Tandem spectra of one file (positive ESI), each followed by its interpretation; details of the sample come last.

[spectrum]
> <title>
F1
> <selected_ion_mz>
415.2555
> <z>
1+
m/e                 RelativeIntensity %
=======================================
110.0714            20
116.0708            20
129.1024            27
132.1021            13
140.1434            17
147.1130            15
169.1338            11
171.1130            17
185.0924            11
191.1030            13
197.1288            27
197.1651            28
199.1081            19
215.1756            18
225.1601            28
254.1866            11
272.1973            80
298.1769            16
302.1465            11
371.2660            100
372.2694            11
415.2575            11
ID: Best ion formula, uncertain: C19H35N4O6+. Elutes at 2.1 min.
Annotated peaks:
  415.2575 C19H35N4O6+ precursor
  371.2660 C18H35N4O4+ loss of CO2
  302.1465 C13H22N2O6+•
  298.1769 C14H24N3O4+
  272.1973 C13H26N3O3+
  254.1866 C13H24N3O2+
  225.1601 C12H21N2O2+
  215.1756 C11H23N2O2+
  199.1081 C9H15N2O3+
  197.1651 C11H21N2O+
  197.1288 C10H17N2O2+
  191.1030 C7H15N2O4+
  185.0924 C8H13N2O3+
  171.1130 C8H15N2O2+
  169.1338 C9H17N2O+
  147.1130 C6H15N2O2+
  140.1434 C9H18N+
  132.1021 C6H14NO2+
  116.0708 C5H10NO2+
  110.0714 C5H8N3+

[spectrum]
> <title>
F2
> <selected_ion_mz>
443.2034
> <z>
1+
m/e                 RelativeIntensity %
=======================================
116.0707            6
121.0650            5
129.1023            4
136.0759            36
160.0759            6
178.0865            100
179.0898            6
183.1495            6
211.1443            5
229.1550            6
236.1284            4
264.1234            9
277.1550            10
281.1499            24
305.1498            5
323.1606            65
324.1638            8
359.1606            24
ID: Likely formula C20H30N2O9 ([M+H]+, ion C20H31N2O9+). Elutes at 2.1 min.
Annotated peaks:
  359.1606 C19H23N2O5+ loss of CH8O4
  323.1606 C16H23N2O5+
  305.1498 C16H21N2O4+
  281.1499 C14H21N2O4+
  277.1550 C15H21N2O3+
  264.1234 C14H18NO4+
  236.1284 C13H18NO3+
  229.1550 C11H21N2O3+
  211.1443 C11H19N2O2+
  183.1495 C10H19N2O+
  178.0865 C10H12NO2+
  160.0759 C10H10NO+
  136.0759 C8H10NO+
  121.0650 C8H9O+
  116.0707 C5H10NO2+

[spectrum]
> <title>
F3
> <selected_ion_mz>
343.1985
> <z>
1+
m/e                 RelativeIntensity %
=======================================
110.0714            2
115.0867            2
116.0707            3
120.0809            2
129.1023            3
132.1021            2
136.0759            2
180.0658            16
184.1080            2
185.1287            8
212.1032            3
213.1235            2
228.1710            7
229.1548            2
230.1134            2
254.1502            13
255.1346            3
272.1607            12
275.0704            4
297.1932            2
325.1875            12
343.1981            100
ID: Best ion formula, uncertain: C15H27N4O5+. Elutes at 2.1 min.
Annotated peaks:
  343.1981 C15H27N4O5+ precursor
  325.1875 C15H25N4O4+ loss of H2O
  297.1932 C14H25N4O3+ loss of CH2O2
  272.1607 C12H22N3O4+ loss of C3H5NO
  255.1346 C12H19N2O4+ loss of C3H8N2O
  254.1502 C12H20N3O3+ loss of C3H7NO2
  230.1134 C9H16N3O4+
  229.1548 C11H21N2O3+
  228.1710 C11H22N3O2+
  213.1235 C10H17N2O3+
  212.1032 C9H14N3O3+
  185.1287 C9H17N2O2+
  184.1080 C8H14N3O2+
  180.0658 C9H10NO3+
  136.0759 C8H10NO+
  132.1021 C6H14NO2+
  116.0707 C5H10NO2+
  115.0867 C5H11N2O+
  110.0714 C5H8N3+

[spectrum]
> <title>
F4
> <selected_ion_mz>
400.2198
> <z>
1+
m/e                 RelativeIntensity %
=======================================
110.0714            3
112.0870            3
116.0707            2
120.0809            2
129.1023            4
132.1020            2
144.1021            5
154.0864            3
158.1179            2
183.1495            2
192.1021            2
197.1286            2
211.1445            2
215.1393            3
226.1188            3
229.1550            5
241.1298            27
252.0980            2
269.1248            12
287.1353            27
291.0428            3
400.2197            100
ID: Fragments with one fitting formula: 158.1179 C8H16NO2+, 154.0864 C8H12NO2+, 144.1021 C7H14NO2+, 132.1020 C6H14NO2+, 116.0707 C5H10NO2+, 112.0870 C5H10N3+, 110.0714 C5H8N3+. Ranked ion formulas (unconfirmed): C17H30N5O6+ 0.33. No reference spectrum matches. Elutes at 2.2 min.

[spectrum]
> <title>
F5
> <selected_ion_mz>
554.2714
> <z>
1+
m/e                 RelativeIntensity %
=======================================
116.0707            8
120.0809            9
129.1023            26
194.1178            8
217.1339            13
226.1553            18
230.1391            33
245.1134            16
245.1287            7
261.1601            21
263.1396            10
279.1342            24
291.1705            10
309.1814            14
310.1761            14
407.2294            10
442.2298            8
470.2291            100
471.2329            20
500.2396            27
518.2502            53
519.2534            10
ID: Mass differences fit 2 H2O to 518.2502, 3 H2O to 500.2396. Ranked ion formulas (unconfirmed): C26H40N3O10+ 0.62. If right, neutral C26H39N3O10, [M+H]+. If C26H40N3O10+: fragment formulas: 518.2502 C26H36N3O8+, 500.2396 C26H34N3O7+, 470.2291 C25H32N3O6+, 407.2294 C19H35O9+, 310.1761 C15H24N3O4+, 309.1814 C16H25N2O4+, 291.1705 C16H23N2O3+, 279.1342 C14H19N2O4+, 263.1396 C14H19N2O3+, 261.1601 C15H21N2O2+, 245.1287 C14H17N2O2+, 245.1134 C10H17N2O5+, 230.1391 C11H20NO4+, 226.1553 C11H20N3O2+, 217.1339 C13H17N2O+, 194.1178 C11H16NO2+, 116.0707 C5H10NO2+. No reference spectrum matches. Elutes at 2.2 min.

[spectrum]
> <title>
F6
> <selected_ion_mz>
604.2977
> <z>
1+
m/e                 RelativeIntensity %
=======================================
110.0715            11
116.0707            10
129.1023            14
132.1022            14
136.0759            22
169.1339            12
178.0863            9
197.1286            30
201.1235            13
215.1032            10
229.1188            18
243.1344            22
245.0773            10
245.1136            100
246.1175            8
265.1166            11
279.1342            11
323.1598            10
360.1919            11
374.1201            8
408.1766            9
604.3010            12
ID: Likely formula C29H41N5O9 ([M+H]+, ion C29H42N5O9+). Elutes at 2.2 min.
Annotated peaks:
  604.3010 C29H42N5O9+ precursor
  408.1766 C19H26N3O7+
  374.1201 C14H20N3O9+
  360.1919 C19H26N3O4+
  323.1598 C16H23N2O5+
  279.1342 C14H19N2O4+
  245.1136 C10H17N2O5+
  245.0773 C9H13N2O6+
  243.1344 C11H19N2O4+
  229.1188 C10H17N2O4+
  215.1032 C9H15N2O4+
  201.1235 C9H17N2O3+
  197.1286 C10H17N2O2+
  178.0863 C10H12NO2+
  169.1339 C9H17N2O+
  136.0759 C8H10NO+
  132.1022 C6H14NO2+
  116.0707 C5H10NO2+
  110.0715 C5H8N3+

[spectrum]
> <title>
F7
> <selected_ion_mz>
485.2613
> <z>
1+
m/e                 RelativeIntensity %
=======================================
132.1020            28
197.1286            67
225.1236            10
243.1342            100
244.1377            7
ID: Best ion formula, uncertain: C22H37N4O8+. Elutes at 2.2 min.
Annotated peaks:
  243.1342 C11H19N2O4+
  225.1236 C11H17N2O3+
  197.1286 C10H17N2O2+
  132.1020 C6H14NO2+

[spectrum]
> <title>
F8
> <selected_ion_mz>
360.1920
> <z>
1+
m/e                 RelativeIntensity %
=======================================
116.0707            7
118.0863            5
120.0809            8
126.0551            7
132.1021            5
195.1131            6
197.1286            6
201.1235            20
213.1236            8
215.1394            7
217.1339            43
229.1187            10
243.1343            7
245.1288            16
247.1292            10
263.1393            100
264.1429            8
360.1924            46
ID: [M+H]+ of C19H25N3O4; a weak lead is Pro-Pro-Phe, O=C(O)C(Cc1ccccc1)NC(=O)C1CCCN1C(=O)C1CCCN1 or something close to it. Elutes at 2.2 min.
Annotated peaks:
  360.1924 C19H26N3O4+ precursor
  263.1393 C14H19N2O3+ loss of C5H7NO
  245.1288 C14H17N2O2+
  243.1343 C11H19N2O4+
  229.1187 C10H17N2O4+
  217.1339 C13H17N2O+
  215.1394 C10H19N2O3+
  213.1236 C10H17N2O3+
  201.1235 C9H17N2O3+
  197.1286 C10H17N2O2+
  195.1131 C10H15N2O2+
  132.1021 C6H14NO2+
  126.0551 C6H8NO2+
  118.0863 C5H12NO2+
  116.0707 C5H10NO2+
Possible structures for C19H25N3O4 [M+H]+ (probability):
  Pro-Pro-Phe, O=C(O)C(Cc1ccccc1)NC(=O)C1CCCN1C(=O)C1CCCN1, p=0.54
  Pro-Phe-Pro, O=C(NC(Cc1ccccc1)C(=O)N1CCCC1C(=O)O)C1CCCN1, p=0.07
  Phe-Pro-Pro, NC(Cc1ccccc1)C(=O)N1CCCC1C(=O)N1CCCC1C(=O)O, p=0.03
  none of these, p=0.36

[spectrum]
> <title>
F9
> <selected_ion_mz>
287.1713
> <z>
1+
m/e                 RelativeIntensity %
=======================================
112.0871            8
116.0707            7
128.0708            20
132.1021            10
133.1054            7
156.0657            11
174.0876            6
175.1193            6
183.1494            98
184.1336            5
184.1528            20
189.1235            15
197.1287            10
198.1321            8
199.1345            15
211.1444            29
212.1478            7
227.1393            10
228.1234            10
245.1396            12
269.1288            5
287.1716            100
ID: Best ion formula, uncertain: C12H23N4O4+. Elutes at 2.2 min.
Annotated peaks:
  287.1716 C12H23N4O4+ precursor
  228.1234 C11H18NO4+ loss of CH5N3
  227.1393 C11H19N2O3+ loss of CH4N2O
  211.1444 C11H19N2O2+ loss of CH4N2O2
  197.1287 C10H17N2O2+ loss of C2H6N2O2
  189.1235 C8H17N2O3+ loss of C4H6N2O
  184.1336 C10H18NO2+
  183.1494 C10H19N2O+
  175.1193 C6H15N4O2+
  174.0876 C6H12N3O3+
  156.0657 C7H10NO3+
  132.1021 C6H14NO2+
  128.0708 C6H10NO2+
  116.0707 C5H10NO2+
  112.0871 C5H10N3+

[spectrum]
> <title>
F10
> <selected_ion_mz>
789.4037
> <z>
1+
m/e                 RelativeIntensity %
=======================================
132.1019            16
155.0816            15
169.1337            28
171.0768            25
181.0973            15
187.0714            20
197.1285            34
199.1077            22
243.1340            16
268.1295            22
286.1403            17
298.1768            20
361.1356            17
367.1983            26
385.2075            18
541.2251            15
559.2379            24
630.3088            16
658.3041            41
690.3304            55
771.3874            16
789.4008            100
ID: Best ion formula, uncertain: C33H57N8O14+. Elutes at 2.2 min.
Annotated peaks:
  789.4008 C33H57N8O14+ precursor
  771.3874 C33H55N8O13+ loss of H2O
  690.3304 C28H48N7O13+ loss of C5H9NO
  658.3041 C27H44N7O12+
  630.3088 C26H44N7O11+
  268.1295 C12H18N3O4+
  243.1340 C11H19N2O4+
  199.1077 C9H15N2O3+
  197.1285 C10H17N2O2+
  187.0714 C7H11N2O4+
  181.0973 C9H13N2O2+
  171.0768 C7H11N2O3+
  169.1337 C9H17N2O+
  155.0816 C7H11N2O2+
  132.1019 C6H14NO2+

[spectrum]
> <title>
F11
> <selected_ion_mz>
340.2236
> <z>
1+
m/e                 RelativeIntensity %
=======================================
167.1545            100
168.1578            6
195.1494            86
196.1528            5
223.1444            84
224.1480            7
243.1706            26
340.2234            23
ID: Best ion formula, uncertain: C17H30N3O4+. Elutes at 2.2 min.
Annotated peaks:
  340.2234 C17H30N3O4+ precursor
  243.1706 C12H23N2O3+ loss of C5H7NO
  223.1444 C12H19N2O2+
  195.1494 C11H19N2O+
  167.1545 C10H19N2+

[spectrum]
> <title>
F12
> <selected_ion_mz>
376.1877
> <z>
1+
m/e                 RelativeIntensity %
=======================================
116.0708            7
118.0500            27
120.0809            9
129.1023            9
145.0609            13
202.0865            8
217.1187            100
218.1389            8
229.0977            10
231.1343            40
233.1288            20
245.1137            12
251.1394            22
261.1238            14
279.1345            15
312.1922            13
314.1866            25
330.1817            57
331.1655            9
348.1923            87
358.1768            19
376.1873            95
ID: Best ion formula, uncertain: C19H26N3O5+. Elutes at 2.2 min.
Annotated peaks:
  376.1873 C19H26N3O5+ precursor
  358.1768 C19H24N3O4+ loss of H2O
  348.1923 C18H26N3O4+ loss of CO
  331.1655 C18H23N2O4+ loss of CH3NO
  330.1817 C18H24N3O3+ loss of CH2O2
  314.1866 C18H24N3O2+ loss of CH2O3
  279.1345 C14H19N2O4+ loss of C5H7NO
  261.1238 C14H17N2O3+
  251.1394 C13H19N2O3+
  245.1137 C10H17N2O5+
  233.1288 C13H17N2O2+
  231.1343 C10H19N2O4+
  229.0977 C13H13N2O2+
  218.1389 C10H20NO4+
  217.1187 C9H17N2O4+
  202.0865 C12H12NO2+
  145.0609 C5H9N2O3+
  118.0500 C4H8NO3+
  116.0708 C5H10NO2+

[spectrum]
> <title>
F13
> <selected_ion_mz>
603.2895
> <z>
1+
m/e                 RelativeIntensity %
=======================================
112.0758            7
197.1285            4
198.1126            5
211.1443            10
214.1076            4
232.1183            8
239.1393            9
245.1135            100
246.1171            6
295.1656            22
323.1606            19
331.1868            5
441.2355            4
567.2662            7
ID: Best ion formula, uncertain: C26H43N4O12+. Elutes at 2.2 min.
Annotated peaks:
  567.2662 C26H39N4O10+ loss of 2 H2O
  441.2355 C20H33N4O7+
  331.1868 C15H27N2O6+
  323.1606 C16H23N2O5+
  295.1656 C15H23N2O4+
  245.1135 C10H17N2O5+
  239.1393 C12H19N2O3+
  232.1183 C10H18NO5+
  214.1076 C10H16NO4+
  211.1443 C11H19N2O2+
  198.1126 C10H16NO3+
  197.1285 C10H17N2O2+
  112.0758 C6H10NO+

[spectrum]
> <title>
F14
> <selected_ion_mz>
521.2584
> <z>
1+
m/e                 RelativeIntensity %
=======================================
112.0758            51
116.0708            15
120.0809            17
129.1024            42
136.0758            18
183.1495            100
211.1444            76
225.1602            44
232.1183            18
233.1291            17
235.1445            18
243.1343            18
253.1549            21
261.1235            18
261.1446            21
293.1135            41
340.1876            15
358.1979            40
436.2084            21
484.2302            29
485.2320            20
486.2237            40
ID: Fragments with one fitting formula: 136.0758 C8H10NO+, 116.0708 C5H10NO2+, 112.0758 C6H10NO+. No confident formula. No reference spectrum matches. Elutes at 2.2 min.

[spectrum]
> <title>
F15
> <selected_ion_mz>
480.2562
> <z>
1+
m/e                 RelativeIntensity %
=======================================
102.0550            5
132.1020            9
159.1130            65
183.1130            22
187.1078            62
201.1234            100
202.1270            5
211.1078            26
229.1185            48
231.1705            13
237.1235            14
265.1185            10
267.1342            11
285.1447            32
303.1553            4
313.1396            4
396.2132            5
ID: Likely formula C20H37N3O10 ([M+H]+, ion C20H38N3O10+). Elutes at 2.3 min.
Annotated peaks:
  396.2132 C19H30N3O6+ loss of CH8O4
  303.1553 C13H23N2O6+
  285.1447 C13H21N2O5+
  237.1235 C12H17N2O3+
  231.1705 C11H23N2O3+
  229.1185 C10H17N2O4+
  211.1078 C10H15N2O3+
  201.1234 C9H17N2O3+
  187.1078 C8H15N2O3+
  183.1130 C9H15N2O2+
  159.1130 C7H15N2O2+
  132.1020 C6H14NO2+
  102.0550 C4H8NO2+

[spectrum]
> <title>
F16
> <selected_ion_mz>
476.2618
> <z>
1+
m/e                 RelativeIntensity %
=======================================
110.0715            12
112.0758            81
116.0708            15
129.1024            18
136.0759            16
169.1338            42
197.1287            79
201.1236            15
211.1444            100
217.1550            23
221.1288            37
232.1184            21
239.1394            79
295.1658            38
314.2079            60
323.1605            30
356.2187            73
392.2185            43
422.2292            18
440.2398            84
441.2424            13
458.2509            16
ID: Best ion formula, uncertain: C22H34N7O5+. Elutes at 2.3 min.
Annotated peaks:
  458.2509 C22H32N7O4+ loss of H2O
  440.2398 C22H30N7O3+ loss of 2 H2O
  422.2292 C22H28N7O2+ loss of 3 H2O
  323.1605 C16H23N2O5+
  239.1394 C12H19N2O3+
  232.1184 C10H18NO5+
  221.1288 C12H17N2O2+
  217.1550 C10H21N2O3+
  211.1444 C11H19N2O2+
  201.1236 C9H17N2O3+
  197.1287 C10H17N2O2+
  169.1338 C9H17N2O+
  136.0759 C8H10NO+
  116.0708 C5H10NO2+
  112.0758 C6H10NO+
  110.0715 C5H8N3+

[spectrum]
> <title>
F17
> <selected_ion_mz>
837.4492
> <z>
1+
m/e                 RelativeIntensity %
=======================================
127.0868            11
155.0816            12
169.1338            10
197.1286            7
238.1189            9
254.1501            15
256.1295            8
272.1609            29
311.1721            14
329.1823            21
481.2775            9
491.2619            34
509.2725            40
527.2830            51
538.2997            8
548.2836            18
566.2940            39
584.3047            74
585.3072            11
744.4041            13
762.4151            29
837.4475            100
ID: Fragments with one fitting formula: 169.1338 C9H17N2O+, 155.0816 C7H11N2O2+, 127.0868 C6H11N2O+. No confident formula. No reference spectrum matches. Elutes at 2.3 min.

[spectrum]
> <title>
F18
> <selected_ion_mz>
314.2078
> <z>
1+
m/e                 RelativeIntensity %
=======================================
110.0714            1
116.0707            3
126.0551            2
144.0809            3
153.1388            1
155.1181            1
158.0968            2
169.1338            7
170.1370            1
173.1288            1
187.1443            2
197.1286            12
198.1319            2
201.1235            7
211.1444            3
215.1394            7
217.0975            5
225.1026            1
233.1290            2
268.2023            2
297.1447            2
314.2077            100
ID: Best ion formula, uncertain: C15H28N3O4+. Elutes at 2.3 min.
Annotated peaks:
  314.2077 C15H28N3O4+ precursor
  268.2023 C14H26N3O2+ loss of CH2O2
  233.1290 C13H17N2O2+ loss of C2H11NO2
  215.1394 C10H19N2O3+ loss of C5H9NO
  211.1444 C11H19N2O2+
  201.1235 C9H17N2O3+
  197.1286 C10H17N2O2+
  187.1443 C9H19N2O2+
  173.1288 C8H17N2O2+
  169.1338 C9H17N2O+
  158.0968 C11H12N+
  155.1181 C8H15N2O+
  153.1388 C9H17N2+
  144.0809 C10H10N+
  126.0551 C6H8NO2+
  116.0707 C5H10NO2+
  110.0714 C5H8N3+
Possible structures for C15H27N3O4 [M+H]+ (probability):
  Pro-Val-Val, CC(C)C(NC(=O)C(NC(=O)C1CCCN1)C(C)C)C(=O)O, p=0.10
  Val-Pro-Val, CC(C)C(N)C(=O)N1CCCC1C(=O)NC(C(=O)O)C(C)C, p=0.10
  CC(C)CC1NC(=O)C(C(C)C)NC(=O)C(C(C)O)NC1=O (in silico), p=0.05
  none of these, p=0.75

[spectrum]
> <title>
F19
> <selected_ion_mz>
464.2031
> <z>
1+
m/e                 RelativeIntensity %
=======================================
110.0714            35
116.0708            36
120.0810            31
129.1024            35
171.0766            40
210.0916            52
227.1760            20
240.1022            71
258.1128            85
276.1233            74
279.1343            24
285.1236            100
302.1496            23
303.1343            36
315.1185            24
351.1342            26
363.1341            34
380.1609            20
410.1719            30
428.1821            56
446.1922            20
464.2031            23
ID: Likely formula C22H29N3O8 ([M+H]+, ion C22H30N3O8+). Elutes at 2.4 min.
Annotated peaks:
  464.2031 C22H30N3O8+ precursor
  446.1922 C22H28N3O7+ loss of H2O
  428.1821 C22H26N3O6+ loss of 2 H2O
  410.1719 C22H24N3O5+ loss of 3 H2O
  380.1609 C21H22N3O4+ loss of CH8O4
  363.1341 C21H19N2O4+
  351.1342 C20H19N2O4+
  315.1185 C13H19N2O7+
  303.1343 C16H19N2O4+
  302.1496 C16H20N3O3+
  285.1236 C16H17N2O3+
  279.1343 C14H19N2O4+
  276.1233 C15H18NO4+
  258.1128 C15H16NO3+
  240.1022 C15H14NO2+
  227.1760 C12H23N2O2+
  210.0916 C14H12NO+
  171.0766 C7H11N2O3+
  116.0708 C5H10NO2+
  110.0714 C5H8N3+

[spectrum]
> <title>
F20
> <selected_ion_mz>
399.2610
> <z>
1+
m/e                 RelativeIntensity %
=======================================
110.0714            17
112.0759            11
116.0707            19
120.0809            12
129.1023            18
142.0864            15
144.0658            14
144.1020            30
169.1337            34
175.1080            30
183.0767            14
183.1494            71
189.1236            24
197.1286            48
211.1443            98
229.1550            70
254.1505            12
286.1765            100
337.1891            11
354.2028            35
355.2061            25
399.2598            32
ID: Best ion formula, uncertain: C19H35N4O5+. May be an in-source fragment. Elutes at 2.4 min.
Annotated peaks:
  399.2598 C19H35N4O5+ precursor
  354.2028 C17H28N3O5+ loss of C2H7N
  337.1891 C18H27NO5+•
  286.1765 C13H24N3O4+
  254.1505 C12H20N3O3+
  229.1550 C11H21N2O3+
  211.1443 C11H19N2O2+
  197.1286 C10H17N2O2+
  189.1236 C8H17N2O3+
  183.1494 C10H19N2O+
  183.0767 C8H11N2O3+
  175.1080 C7H15N2O3+
  169.1337 C9H17N2O+
  144.1020 C7H14NO2+
  144.0658 C6H10NO3+
  142.0864 C7H12NO2+
  116.0707 C5H10NO2+
  112.0759 C6H10NO+
  110.0714 C5H8N3+

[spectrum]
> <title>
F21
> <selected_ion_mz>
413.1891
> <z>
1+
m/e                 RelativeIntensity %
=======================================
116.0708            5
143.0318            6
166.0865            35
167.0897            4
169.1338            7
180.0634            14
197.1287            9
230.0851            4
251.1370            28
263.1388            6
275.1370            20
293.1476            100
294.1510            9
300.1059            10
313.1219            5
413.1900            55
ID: Likely formula C17H30N2O8 ([M+Na]+, ion C17H30N2NaO8+). A better scan would help confirm this. Elutes at 2.4 min.
Annotated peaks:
  413.1900 C17H30N2NaO8+ precursor
  300.1059 C11H19NNaO7+
  293.1476 C13H22N2NaO4+
  275.1370 C13H20N2NaO3+
  263.1388 C14H19N2O3+
  251.1370 C11H20N2NaO3+
  197.1287 C10H17N2O2+
  180.0634 C7H11NNaO3+
  169.1338 C9H17N2O+
  166.0865 C9H12NO2+
  143.0318 C4H8NaO4+
  116.0708 C5H10NO2+

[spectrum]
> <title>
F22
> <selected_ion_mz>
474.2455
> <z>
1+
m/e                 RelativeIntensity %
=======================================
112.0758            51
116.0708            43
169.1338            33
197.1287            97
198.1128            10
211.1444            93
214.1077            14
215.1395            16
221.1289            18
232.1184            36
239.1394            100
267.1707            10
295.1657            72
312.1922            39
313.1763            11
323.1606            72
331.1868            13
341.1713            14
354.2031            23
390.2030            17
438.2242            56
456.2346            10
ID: Likely formula C21H35N3O9 ([M+H]+, ion C21H36N3O9+). Elutes at 2.4 min.
Annotated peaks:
  456.2346 C21H34N3O8+ loss of H2O
  438.2242 C21H32N3O7+ loss of 2 H2O
  390.2030 C20H28N3O5+ loss of CH8O4
  354.2031 C17H28N3O5+
  341.1713 C16H25N2O6+
  331.1868 C15H27N2O6+
  323.1606 C16H23N2O5+
  313.1763 C15H25N2O5+
  312.1922 C15H26N3O4+
  295.1657 C15H23N2O4+
  267.1707 C14H23N2O3+
  239.1394 C12H19N2O3+
  232.1184 C10H18NO5+
  221.1289 C12H17N2O2+
  215.1395 C10H19N2O3+
  214.1077 C10H16NO4+
  211.1444 C11H19N2O2+
  198.1128 C10H16NO3+
  197.1287 C10H17N2O2+
  169.1338 C9H17N2O+
  116.0708 C5H10NO2+
  112.0758 C6H10NO+

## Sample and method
Source: Rhodococcus sp. OK519
MS platform: Q Exactive
Medium: R2A
Method: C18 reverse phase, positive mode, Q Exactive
Material: culture supernatant
Extract: methanol-water (1:1)
Strain: Rhodococcus sp. OK519
Study: Populus trees 153 microbial isolates
